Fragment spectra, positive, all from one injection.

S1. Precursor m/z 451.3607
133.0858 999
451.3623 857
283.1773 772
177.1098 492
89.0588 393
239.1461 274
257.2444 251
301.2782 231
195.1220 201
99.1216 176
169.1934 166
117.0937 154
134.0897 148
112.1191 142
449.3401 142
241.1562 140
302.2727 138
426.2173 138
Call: Composition C24H51O7+; not identified further. A better scan would help confirm this. Some main peaks are unassigned, so the spectrum may be mixed. It comes off at 375 s.

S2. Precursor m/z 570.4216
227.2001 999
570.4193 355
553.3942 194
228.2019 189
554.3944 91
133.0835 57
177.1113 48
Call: Likely CCCCCCCCCCCC(=O)OCCOCCOCCOCCOCCOCCOCCOCCO or a close isomer (C28H56O10, [M+NH4]+). Likely class: Fatty Acyls. Estimated probability 0.72. It comes off at 389 s.
Structure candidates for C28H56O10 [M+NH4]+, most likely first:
  CCCCCCCCCCCC(=O)OCCOCCOCCOCCOCCOCCOCCOCCO: 0.72
  other: 0.28
Peak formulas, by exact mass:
  m/z 570.4193 C28H60NO10+ (precursor)
  m/z 553.3942 C28H57O10+ (loss of NH3)
  m/z 227.2001 C14H27O2+
  m/z 177.1113 C8H17O4+

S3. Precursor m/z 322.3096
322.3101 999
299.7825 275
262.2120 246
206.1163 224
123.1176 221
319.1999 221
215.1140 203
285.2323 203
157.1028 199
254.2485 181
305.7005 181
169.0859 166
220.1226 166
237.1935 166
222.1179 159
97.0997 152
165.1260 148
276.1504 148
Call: Mass differences fit C5H8 to 254.2485. Low-mass fragments fit 123.1176 C9H15+. No confident formula. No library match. It comes off at 369 s.

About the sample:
Source: Homo sapiens
MS platform: maXis
Study design: Forensic study of skin chemistry from swabs of volunteers' hands (fingers and palm) and of their personal objects such as phones, keys and wallets. Samples come from many healthy volunteers, analysed by LC-MS/MS.
Clinical group: healthy
Method: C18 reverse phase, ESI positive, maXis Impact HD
Material: skin swab, index finger
Extract: ethanol-water (1:1)
Study: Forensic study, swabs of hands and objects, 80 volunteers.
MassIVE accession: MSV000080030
